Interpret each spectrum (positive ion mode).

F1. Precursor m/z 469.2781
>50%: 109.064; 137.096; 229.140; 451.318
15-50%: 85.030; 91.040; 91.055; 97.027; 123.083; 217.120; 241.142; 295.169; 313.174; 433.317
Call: Ion formula probably C25H41O8+. Estimated probability 0.57. tR 194 s.
Fragment ions: m/z 85.030 C4H5O2+ | m/z 91.040 C3H7O3+ | m/z 91.055 C7H7+ | m/z 97.027 C5H5O2+ | m/z 109.064 C7H9O+ | m/z 137.096 C9H13O+ | m/z 217.120 C14H17O2+ | m/z 229.140 C12H21O4+ | m/z 241.142 C13H21O4+

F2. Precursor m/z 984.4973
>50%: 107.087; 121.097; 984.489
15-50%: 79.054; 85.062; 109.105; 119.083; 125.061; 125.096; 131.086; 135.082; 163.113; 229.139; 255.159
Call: No formula scored well. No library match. tR 194 s.

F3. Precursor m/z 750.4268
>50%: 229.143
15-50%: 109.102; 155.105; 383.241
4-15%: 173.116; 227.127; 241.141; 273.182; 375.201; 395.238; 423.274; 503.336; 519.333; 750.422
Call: By mass alone: 109.102 C8H13+. No formula scored well. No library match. tR 200 s.

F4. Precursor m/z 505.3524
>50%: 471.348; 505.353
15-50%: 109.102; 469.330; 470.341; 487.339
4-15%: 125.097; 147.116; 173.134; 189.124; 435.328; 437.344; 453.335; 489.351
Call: Composition C30H49O6+; not identified further. Estimated probability 0.98. tR 197 s.
Fragment ions: m/z 109.102 C8H13+ | m/z 125.097 C8H13O+ | m/z 147.116 C11H15+ | m/z 469.330 C30H45O4+ loss of 2 H2O | m/z 487.339 C30H47O5+ loss of H2O | m/z 505.353 precursor

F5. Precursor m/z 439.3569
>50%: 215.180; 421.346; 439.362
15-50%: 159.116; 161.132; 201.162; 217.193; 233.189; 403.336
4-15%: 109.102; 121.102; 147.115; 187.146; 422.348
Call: Mass differences fit H2O to 421.346, 2 H2O to 403.336. Tentative formulas, best first: C30H47O2+ 0.80; C25H47N2O4+ 0.17. If C30H47O2+: assigned ions: 421.346 C30H45O+, 403.336 C30H43+, 233.189 C16H25O+, 217.193 C16H25+, 215.180 C16H23+, 201.162 C15H21+, 187.146 C14H19+, 161.132 C12H17+, 159.116 C12H15+, 147.115 C11H15+, 109.102 C8H13+. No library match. tR 198 s.

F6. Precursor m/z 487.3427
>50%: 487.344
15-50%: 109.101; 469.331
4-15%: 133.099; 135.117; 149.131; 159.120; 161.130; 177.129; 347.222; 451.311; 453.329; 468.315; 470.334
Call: Ion formula probably C30H47O5+. Estimated probability 0.65. tR 197 s.
Fragment ions: m/z 109.101 C8H13+ | m/z 135.117 C10H15+ | m/z 149.131 C11H17+ | m/z 161.130 C12H17+ | m/z 177.129 C12H17O+ | m/z 347.222 C21H31O4+ loss of C9H16O | m/z 469.331 C30H45O4+ loss of H2O | m/z 487.344 precursor

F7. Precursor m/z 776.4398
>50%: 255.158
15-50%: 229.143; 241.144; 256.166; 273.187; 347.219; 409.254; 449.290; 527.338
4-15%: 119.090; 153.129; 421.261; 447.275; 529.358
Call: No formula scored well. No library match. tR 206 s.

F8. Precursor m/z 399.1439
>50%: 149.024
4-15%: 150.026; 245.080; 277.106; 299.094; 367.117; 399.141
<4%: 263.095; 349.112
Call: Ion C22H23O7+, likely [M+H]+ of C22H22O7; structure open. Estimated probability 0.85. tR 194 s.
Fragment ions: m/z 149.024 C8H5O3+ | m/z 245.080 C14H13O4+ loss of C8H10O3 | m/z 277.106 C15H17O5+ loss of C7H6O2 | m/z 299.094 C17H15O5+ loss of C5H8O2 | m/z 367.117 C21H19O6+ loss of CH4O | m/z 399.141 precursor

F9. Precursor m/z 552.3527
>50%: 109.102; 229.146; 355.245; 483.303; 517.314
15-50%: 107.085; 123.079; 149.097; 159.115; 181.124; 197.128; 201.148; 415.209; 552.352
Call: Ion formula probably C30H50NO8+. This ion alone may not settle the call. Estimated probability 0.51. tR 198 s.
Fragment ions: m/z 107.085 C8H11+ | m/z 109.102 C8H13+ | m/z 123.079 C8H11O+ | m/z 149.097 C10H13O+ | m/z 159.115 C12H15+ | m/z 201.148 C11H21O3+ | m/z 355.245 C20H35O5+ loss of C10H15NO3 | m/z 517.314 C30H45O7+ loss of H2O + NH3 | m/z 552.352 precursor

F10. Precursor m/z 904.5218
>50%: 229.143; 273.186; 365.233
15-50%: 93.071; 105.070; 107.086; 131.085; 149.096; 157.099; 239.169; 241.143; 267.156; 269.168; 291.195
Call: By mass alone: 107.086 C8H11+, 93.071 C7H9+. No formula scored well. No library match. tR 205 s.

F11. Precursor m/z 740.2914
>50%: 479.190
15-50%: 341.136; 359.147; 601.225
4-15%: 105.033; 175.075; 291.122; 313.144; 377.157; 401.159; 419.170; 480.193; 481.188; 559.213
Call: Likely Kansuinine B, C=C1C(OC(=O)c2ccccc2)C(O)C(=O)C(C)(C)C2OC2C(C)C(=O)C2(OC(C)=O)C(C1OC(=O)c1ccccc1)C(OC(C)=O)C(C)(O)C2O or a close isomer (C38H42O14, [M+NH4]+). Estimated probability 0.76. tR 202 s.
Fragment ions: m/z 105.033 C7H5O+ | m/z 175.075 C11H11O2+ | m/z 291.122 C16H19O5+ | m/z 313.144 C19H21O4+ | m/z 341.136 C20H21O5+ | m/z 359.147 C20H23O6+ | m/z 401.159 C22H25O7+ | m/z 479.190 C24H31O10+ | m/z 601.225 C31H37O12+ loss of C7H9NO2
Structure candidates for C38H42O14 [M+NH4]+, most likely first: 30% Kansuinine B, C=C1C(OC(=O)c2ccccc2)C(O)C(=O)C(C)(C)C2OC2C(C)C(=O)C2(OC(C)=O)C(C1OC(=O)c1ccccc1)C(OC(C)=O)C(C)(O)C2O | 6% kansuinin C, C=C1C(OC(=O)c2ccccc2)C(O)C(=O)C(C)(C)C2OC2C(C)C(=O)C2(O)C(C1OC(=O)c1ccccc1)C(OC(C)=O)C(C)(O)C2OC(C)=O | 64% none of these

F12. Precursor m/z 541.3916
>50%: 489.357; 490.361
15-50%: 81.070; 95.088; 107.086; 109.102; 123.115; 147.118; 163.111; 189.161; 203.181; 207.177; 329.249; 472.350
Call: Ion C30H54NO7+, likely [M+NH4]+ of C30H50O7; structure open. What was isolated is the M+1 isotope of that ion. Estimated probability 0.77. tR 191 s.

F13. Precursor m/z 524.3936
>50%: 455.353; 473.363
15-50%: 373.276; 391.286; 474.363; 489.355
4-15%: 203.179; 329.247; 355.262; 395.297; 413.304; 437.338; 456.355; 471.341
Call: Ion C30H54NO6+, likely [M+NH4]+ of C30H50O6; structure open. tR 207 s.

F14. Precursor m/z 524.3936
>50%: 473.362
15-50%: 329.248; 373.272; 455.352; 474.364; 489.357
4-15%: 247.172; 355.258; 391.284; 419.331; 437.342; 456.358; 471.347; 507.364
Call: Ion C30H54NO6+, likely [M+NH4]+ of C30H50O6; structure open. tR 192 s.

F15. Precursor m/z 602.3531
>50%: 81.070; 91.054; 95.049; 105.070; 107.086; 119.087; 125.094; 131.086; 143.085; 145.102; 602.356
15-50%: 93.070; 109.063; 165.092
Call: By mass alone: 107.086 C8H11+, 93.070 C7H9+. No formula scored well. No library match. tR 204 s.

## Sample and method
Sample origin: Euphorbia cyparissias
Instrument: Maxis II q-TOF
Preparation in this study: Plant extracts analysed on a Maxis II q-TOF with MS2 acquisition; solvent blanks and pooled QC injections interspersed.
Study: Various plant parts
Repository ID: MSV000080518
